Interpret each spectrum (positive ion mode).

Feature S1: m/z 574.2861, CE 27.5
86.097 100 = C5H12N+
308.222 73 = C18H30NO3+
132.102 50 = C6H14NO2+
326.233 29 = C18H32NO4+
93.070 22 = C7H9+
149.133 15 = C11H17+
262.217 15 = C17H28NO+
135.117 14 = C10H15+
79.055 14 = C6H7+
107.086 13 = C8H11+
81.071 11 = C6H9+
177.128 10 = C12H17O+
69.071 9 = C5H9+
91.055 7 = C7H7+
Assignment: Ion C27H44NO12+, likely [M+H]+ of C27H43NO12; structure open. Class: Carboxylic acids and derivatives. (p = 0.78).

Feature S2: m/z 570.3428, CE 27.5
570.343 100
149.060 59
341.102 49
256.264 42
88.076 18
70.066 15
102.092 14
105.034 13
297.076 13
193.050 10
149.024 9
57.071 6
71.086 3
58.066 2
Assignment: Tentative formulas, best first: C33H48NO7+ (81% of fragment height). Assuming C33H48NO7+: main product ions: 341.102 C19H17O6+, 297.076 C17H13O5+, 256.264 C16H34NO+, 193.050 C10H9O4+, 149.060 C9H9O2+, 149.024 C8H5O3+, 105.034 C7H5O+, 102.092 C5H12NO+, 88.076 C4H10NO+, 71.086 C5H11+, 70.066 C4H8N+, 57.071 C4H9+.

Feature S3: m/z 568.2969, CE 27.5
358.129 100
209.154 88 = C13H21O2+
227.128 73 = C12H19O4+
209.118 65 = C12H17O3+
133.101 64 = C10H13+
85.029 57 = C4H5O2+
173.133 56 = C13H17+
341.102 55
175.148 55 = C13H19+
191.143 54 = C13H19O+
131.086 52 = C10H11+
227.164 47 = C13H23O3+
119.086 34 = C9H11+
163.039 33 = C9H7O3+
Assignment: Best ion formula, uncertain: C25H46NO13+. (p = 0.59).

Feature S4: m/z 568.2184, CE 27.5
137.060 100 = C8H9O2+
167.070 73 = C9H11O3+
81.034 31 = C5H5O+
426.155 24 = C23H24NO7+
175.075 19 = C11H11O2+
177.055 18 = C10H9O3+
550.207 17 = C30H32NO9+ loss of H2O
272.092 12 = C15H14NO4+
131.049 12 = C9H7O+
187.076 11 = C12H11O2+
103.055 10 = C8H7+
115.055 9 = C9H7+
145.065 9 = C10H9O+
206.081 9 = C11H12NO3+
Assignment: Best ion formula, uncertain: C30H34NO10+. (p = 0.81).

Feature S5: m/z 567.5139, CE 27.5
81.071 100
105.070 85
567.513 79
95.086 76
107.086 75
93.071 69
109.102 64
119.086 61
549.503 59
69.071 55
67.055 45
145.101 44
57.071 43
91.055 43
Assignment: Low-mass fragments fit 145.101 C11H13+, 119.086 C9H11+, 109.102 C8H13+, 107.086 C8H11+, 105.070 C8H9+, 95.086 C7H11+, 93.071 C7H9+, 91.055 C7H7+. Commonly read as 91.055 (benzyl or tropylium), though other structures fit.

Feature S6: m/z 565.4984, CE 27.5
81.071 100 = C6H9+
119.086 89 = C9H11+
109.102 85 = C8H13+
105.070 78 = C8H9+
95.086 77 = C7H11+
107.086 71 = C8H11+
67.055 71 = C5H7+
565.496 68 = precursor
93.070 65 = C7H9+
467.376 64
133.101 57 = C10H13+
69.071 51 = C5H9+
145.102 47 = C11H13+
55.055 41 = C4H7+
Assignment: Best ion formula, uncertain: C39H65O2+. (p = 0.53).

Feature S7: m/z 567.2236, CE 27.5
167.071 100 = C9H11O3+
339.123 56 = C20H19O5+
153.055 39 = C8H9O3+
351.123 27 = C21H19O5+
175.076 23 = C11H11O2+
187.075 22 = C12H11O2+
341.138 20 = C20H21O5+
137.060 20 = C8H9O2+
307.096 18
161.060 15 = C10H9O2+
147.044 14 = C9H7O2+
91.055 14 = C7H7+
105.070 13 = C8H9+
319.097 11 = C20H15O4+
Assignment: Best ion formula, uncertain: C31H35O10+. (p = 0.77).

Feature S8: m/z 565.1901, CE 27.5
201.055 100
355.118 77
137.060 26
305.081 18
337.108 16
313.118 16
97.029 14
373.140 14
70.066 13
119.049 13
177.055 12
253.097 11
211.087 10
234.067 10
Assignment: Low-mass fragments fit 97.029 C5H5O2+.

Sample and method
Study organism: Bassia scoparia
MS platform: Q Exactive
Title: Reference metabolome of Bassia scoparia, several tissues, redundant spectra removed
